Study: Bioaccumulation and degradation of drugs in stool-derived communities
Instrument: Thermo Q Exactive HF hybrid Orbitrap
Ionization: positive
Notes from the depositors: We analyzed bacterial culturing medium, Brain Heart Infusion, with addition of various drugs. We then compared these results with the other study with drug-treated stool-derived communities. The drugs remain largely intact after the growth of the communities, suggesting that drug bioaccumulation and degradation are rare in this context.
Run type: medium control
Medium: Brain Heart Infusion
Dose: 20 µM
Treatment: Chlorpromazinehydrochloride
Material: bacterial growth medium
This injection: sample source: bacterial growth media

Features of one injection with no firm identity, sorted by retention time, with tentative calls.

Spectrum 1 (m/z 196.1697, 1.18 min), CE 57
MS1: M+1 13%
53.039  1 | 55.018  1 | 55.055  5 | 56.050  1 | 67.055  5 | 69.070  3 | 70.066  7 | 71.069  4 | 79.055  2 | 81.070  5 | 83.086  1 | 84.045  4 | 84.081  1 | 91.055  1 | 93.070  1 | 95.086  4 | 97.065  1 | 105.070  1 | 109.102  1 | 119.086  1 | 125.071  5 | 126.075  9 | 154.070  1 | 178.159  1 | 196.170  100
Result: The ion is C12H22NO+.
Peaks:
  53.039: C4H5+
  55.018: C3H3O+
  55.055: C4H7+
  56.050: C3H6N+
  67.055: C5H7+
  69.070: C5H9+
  70.066: C4H8N+
  79.055: C6H7+
  81.070: C6H9+
  83.086: C6H11+
  84.045: C4H6NO+
  84.081: C5H10N+
  91.055: C7H7+
  93.070: C7H9+
  95.086: C7H11+
  97.065: C6H9O+
  105.070: C8H9+
  109.102: C8H13+
  119.086: C9H11+
  178.159: C12H20N+
  196.170: C12H22NO+ precursor

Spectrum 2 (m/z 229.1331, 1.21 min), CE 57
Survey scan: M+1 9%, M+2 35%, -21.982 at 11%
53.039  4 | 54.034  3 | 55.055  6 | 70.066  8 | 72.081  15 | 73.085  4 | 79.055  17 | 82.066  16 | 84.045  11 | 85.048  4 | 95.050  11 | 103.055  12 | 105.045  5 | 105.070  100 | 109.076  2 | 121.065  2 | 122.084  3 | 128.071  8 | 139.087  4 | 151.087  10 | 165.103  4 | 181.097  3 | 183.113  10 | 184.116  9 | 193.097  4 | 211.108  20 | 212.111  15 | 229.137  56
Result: Small ions: 151.087 C8H11N2O+, 105.070 C8H9+, 103.055 C8H7+, 95.050 C6H7O+, 84.045 C4H6NO+, 82.066 C5H8N+, 79.055 C6H7+, 72.081 C4H10N+, 70.066 C4H8N+, 55.055 C4H7+. Tentative formulas, best first: C14H17N2O+ 0.21. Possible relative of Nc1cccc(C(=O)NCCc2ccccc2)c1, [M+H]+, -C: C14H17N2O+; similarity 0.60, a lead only.

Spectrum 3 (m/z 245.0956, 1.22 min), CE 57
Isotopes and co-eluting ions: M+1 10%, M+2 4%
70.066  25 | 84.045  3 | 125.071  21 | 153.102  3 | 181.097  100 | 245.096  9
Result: Tentatively Cyclo(L-Pro-OMet), C[S+]([O-])CCC1NC(=O)C2CCCN2C1=O or a related isomer (C10H16N2O3S, [M+H]+). Likely class: Carboxylic acids and derivatives.
Chance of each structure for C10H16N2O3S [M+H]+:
  Cyclo(L-Pro-OMet), C[S+]([O-])CCC1NC(=O)C2CCCN2C1=O: 66%
  none of these: 34%
Peaks:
  70.066: C4H8N+
  125.071: C6H9N2O+
  181.097: C9H13N2O2+
  245.096: C10H17N2O3S+ precursor

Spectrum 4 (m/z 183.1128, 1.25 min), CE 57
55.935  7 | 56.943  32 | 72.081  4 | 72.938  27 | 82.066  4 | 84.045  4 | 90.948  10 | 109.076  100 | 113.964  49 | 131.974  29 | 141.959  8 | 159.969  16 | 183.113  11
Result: Reads as inorganic or metal-containing ion. A better scan would help confirm this. The spectrum may be mixed.

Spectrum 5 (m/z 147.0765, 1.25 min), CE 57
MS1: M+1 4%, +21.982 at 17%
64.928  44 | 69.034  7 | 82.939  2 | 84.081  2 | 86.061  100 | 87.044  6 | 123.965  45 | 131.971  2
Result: [M+H]+ of C5H10N2O3; best candidate, uncertain: 4-Ureido-butyric acid, NC(=O)NCCCC(=O)O.
Chance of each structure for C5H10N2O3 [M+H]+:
  4-Ureido-butyric acid, NC(=O)NCCCC(=O)O: 50%
  none of these: 50%
Peaks:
  69.034: C4H5O+
  86.061: C4H8NO+
  87.044: C4H7O2+

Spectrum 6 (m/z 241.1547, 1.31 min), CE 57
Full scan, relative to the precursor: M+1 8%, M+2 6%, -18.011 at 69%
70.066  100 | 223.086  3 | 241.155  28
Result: Tentative composition C12H21N2O3+. Likely class: Carboxylic acids and derivatives.
Peaks:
  70.066: C4H8N+
  241.155: C12H21N2O3+ precursor

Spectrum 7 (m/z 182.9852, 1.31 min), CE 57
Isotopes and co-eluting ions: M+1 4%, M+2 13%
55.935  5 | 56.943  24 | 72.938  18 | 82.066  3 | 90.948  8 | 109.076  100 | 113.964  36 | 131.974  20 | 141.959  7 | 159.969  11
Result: Reads as inorganic or metal-containing ion.

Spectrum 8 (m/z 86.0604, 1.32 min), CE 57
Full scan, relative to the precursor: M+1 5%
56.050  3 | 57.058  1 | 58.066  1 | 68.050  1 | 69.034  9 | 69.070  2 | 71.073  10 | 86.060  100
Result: Tentative composition C4H8NO+.
Chance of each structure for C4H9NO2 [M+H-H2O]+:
  gamma-Aminobutyric acid, NCCCC(=O)O: 30%
  none of these: 70%
Peaks:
  56.050: C3H6N+
  58.066: C3H8N+
  68.050: C4H6N+
  69.034: C4H5O+
  86.060: C4H8NO+ precursor

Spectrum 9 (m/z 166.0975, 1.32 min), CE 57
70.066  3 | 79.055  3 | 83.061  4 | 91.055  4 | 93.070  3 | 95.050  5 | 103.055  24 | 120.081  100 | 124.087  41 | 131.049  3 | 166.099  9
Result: Ion C8H12N3O+, likely [M+H]+ of C8H11N3O; structure open. The spectrum may be mixed.

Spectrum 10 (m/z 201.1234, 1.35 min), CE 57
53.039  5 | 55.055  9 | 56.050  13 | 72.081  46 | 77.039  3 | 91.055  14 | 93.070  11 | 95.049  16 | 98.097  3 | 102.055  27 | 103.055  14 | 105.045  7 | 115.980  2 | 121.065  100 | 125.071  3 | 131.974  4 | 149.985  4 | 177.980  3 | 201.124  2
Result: Tentatively 1-(2-amino-3-methylbutanoyl)azetidine-2-carboxylic acid, CC(C)C(N)C(=O)N1CCC1C(=O)O or a related isomer (C9H16N2O3, [M+H]+). The spectrum may be mixed.
Chance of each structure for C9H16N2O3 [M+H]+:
  1-(2-amino-3-methylbutanoyl)azetidine-2-carboxylic acid, CC(C)C(N)C(=O)N1CCC1C(=O)O: 54%
  none of these: 46%
Peaks:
  53.039: C4H5+
  55.055: C4H7+
  56.050: C3H6N+
  72.081: C4H10N+
  91.055: C7H7+
  93.070: C7H9+
  95.049: C6H7O+
  102.055: C4H8NO2+
  103.055: C8H7+
  105.045: C6H5N2+
  121.065: C8H9O+
  201.124: C9H17N2O3+ precursor

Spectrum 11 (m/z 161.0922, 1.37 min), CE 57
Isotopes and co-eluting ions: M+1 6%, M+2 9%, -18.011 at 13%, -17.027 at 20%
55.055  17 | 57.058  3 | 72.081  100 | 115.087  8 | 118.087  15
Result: Likely N-carbamoyl-valine, CC(C)C(NC(N)=O)C(=O)O (C6H12N2O3, [M+H]+).
Chance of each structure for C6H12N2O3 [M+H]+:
  N-carbamoyl-valine, CC(C)C(NC(N)=O)C(=O)O: 80%
  none of these: 20%
Peaks:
  55.055: C4H7+
  72.081: C4H10N+ valine immonium
  115.087: C5H11N2O+
  118.087: C5H12NO2+

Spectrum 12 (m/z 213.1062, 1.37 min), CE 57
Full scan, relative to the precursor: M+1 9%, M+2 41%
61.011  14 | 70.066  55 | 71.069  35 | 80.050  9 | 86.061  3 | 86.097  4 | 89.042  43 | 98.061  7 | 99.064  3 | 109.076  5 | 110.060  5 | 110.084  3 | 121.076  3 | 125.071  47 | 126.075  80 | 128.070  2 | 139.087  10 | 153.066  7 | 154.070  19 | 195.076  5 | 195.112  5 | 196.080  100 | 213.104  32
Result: The ion is C9H14N3O3+. The selected precursor is its M+1 isotope peak.

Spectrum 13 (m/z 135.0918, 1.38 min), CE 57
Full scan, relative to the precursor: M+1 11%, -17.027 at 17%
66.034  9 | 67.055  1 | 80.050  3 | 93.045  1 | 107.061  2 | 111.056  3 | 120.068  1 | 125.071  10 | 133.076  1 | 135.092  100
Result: Ion C8H11N2+, likely [M+H]+ of C8H10N2; structure open.
Chance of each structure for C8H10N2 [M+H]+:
  5,6,7,8-tetrahydroquinoxaline, c1cnc2c(n1)CCCC2: 13%
  2-Allyl-6-methylpyrazine, C=CCc1cncc(C)n1: 6%
  none of these: 81%
Peaks:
  66.034: C4H4N+
  67.055: C5H7+
  80.050: C5H6N+
  93.045: C5H5N2+
  107.061: C6H7N2+
  120.068: C7H8N2+•
  135.092: C8H11N2+ precursor

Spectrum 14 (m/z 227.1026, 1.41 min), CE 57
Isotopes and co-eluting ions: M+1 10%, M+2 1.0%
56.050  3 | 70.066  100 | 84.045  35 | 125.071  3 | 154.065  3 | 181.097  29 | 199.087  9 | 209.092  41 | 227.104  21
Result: Tentatively Cyclo(Pro-Glu), O=C(O)CCC1NC(=O)C2CCCN2C1=O or a related isomer (C10H14N2O4, [M+H]+). Likely class: Carboxylic acids and derivatives.
Chance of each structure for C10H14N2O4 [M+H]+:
  Cyclo(Pro-Glu), O=C(O)CCC1NC(=O)C2CCCN2C1=O: 59%
  CC(C(=O)O)N1CC(=O)N2CCCC2C1=O: 3%
  none of these: 38%
Peaks:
  70.066: C4H8N+
  84.045: C4H6NO+
  181.097: C9H13N2O2+
  209.092: C10H13N2O3+
  227.104: C10H15N2O4+ precursor

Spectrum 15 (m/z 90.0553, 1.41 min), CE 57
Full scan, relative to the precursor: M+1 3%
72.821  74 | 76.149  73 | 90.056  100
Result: Tentative composition C3H8NO2+. A better scan would help confirm this. Much of the strong signal is not assigned to this ion.

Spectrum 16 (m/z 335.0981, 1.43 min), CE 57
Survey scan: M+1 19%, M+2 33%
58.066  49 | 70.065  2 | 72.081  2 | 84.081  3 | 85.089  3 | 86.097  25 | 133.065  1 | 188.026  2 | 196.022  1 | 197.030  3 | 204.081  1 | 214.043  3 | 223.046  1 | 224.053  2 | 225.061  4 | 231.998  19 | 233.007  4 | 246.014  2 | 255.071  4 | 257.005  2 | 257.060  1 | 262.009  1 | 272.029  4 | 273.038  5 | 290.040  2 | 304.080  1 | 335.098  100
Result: Likely CN(C)CCCN1c2ccccc2S(=O)c2ccc(Cl)cc21 (C17H19ClN2OS, [M+H]+).
Chance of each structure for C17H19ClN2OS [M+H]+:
  CN(C)CCCN1c2ccccc2S(=O)c2ccc(Cl)cc21: 74%
  CN(C)CCC[N+]1([O-])c2ccccc2Sc2ccc(Cl)cc21: 5%
  none of these: 21%
Peaks:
  58.066: C3H8N+ dimethyliminium
  70.065: C4H8N+
  72.081: C4H10N+ (piece *CCN(C)C)
  84.081: C5H10N+
  86.097: C5H12N+ (piece *CCCN(C)C)
  188.026: C11H7ClN+
  214.043: C13H9ClN+
  224.053: C14H10NS+
  231.998: C12H7ClNS+
  273.038: C15H12ClNS+•
  290.040: C15H13ClNOS+
  335.098: C17H20ClN2OS+ precursor

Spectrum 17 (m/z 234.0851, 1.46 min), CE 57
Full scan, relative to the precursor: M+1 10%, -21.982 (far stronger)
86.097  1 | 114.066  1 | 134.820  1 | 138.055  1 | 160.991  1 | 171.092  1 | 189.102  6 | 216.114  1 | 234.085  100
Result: The ion is C9H13N3NaO3+. This ion alone may not settle the call.

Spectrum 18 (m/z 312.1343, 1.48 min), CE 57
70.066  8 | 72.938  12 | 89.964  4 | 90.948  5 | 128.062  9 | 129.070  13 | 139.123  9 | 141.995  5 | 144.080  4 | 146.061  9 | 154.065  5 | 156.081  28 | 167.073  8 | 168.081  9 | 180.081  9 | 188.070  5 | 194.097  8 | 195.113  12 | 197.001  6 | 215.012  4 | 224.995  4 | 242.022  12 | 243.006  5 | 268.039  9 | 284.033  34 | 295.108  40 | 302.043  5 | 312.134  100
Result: Tentative composition C17H18N3O3+. This spectrum alone may not be enough to confirm it.
Peaks:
  70.066: C4H8N+
  128.062: C10H8+•
  129.070: C10H9+
  144.080: C10H10N+
  146.061: C9H8NO+
  154.065: C11H8N+
  156.081: C11H10N+
  167.073: C12H9N+•
  168.081: C12H10N+
  180.081: C13H10N+
  188.070: C11H10NO2+
  194.097: C14H12N+
  295.108: C17H15N2O3+
  312.134: C17H18N3O3+ precursor

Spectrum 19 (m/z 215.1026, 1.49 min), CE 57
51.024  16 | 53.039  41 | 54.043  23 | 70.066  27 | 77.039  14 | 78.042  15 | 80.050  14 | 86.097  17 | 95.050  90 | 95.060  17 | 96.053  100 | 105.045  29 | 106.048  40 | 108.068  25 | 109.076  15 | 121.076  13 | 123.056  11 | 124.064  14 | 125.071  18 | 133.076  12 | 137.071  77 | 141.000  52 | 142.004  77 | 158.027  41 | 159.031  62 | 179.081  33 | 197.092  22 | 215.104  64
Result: Ion C9H15N2O4+, likely [M+H]+ of C9H14N2O4; structure open. Likely class: Diazines. The spectrum may be mixed.
Chance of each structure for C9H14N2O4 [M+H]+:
  1-(5-methylpyrazin-2-yl)butane-1,2,3,4-tetrol, Cc1cnc(C(O)C(O)C(O)CO)cn1: 13%
  1-(6-methylpyrazin-2-yl)butane-1,2,3,4-tetrol, Cc1cncc(C(O)C(O)C(O)CO)n1: 10%
  none of these: 77%
Peaks:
  51.024: C4H3+
  53.039: C4H5+
  70.066: C4H8N+
  77.039: C6H5+
  80.050: C5H6N+
  86.097: C5H12N+
  95.050: C6H7O+
  95.060: C5H7N2+
  105.045: C6H5N2+
  108.068: C6H8N2+•
  109.076: C6H9N2+
  121.076: C7H9N2+
  123.056: C6H7N2O+
  124.064: C6H8N2O+•
  125.071: C6H9N2O+
  133.076: C8H9N2+
  137.071: C7H9N2O+
  179.081: C9H11N2O2+
  197.092: C9H13N2O3+
  215.104: C9H15N2O4+ precursor
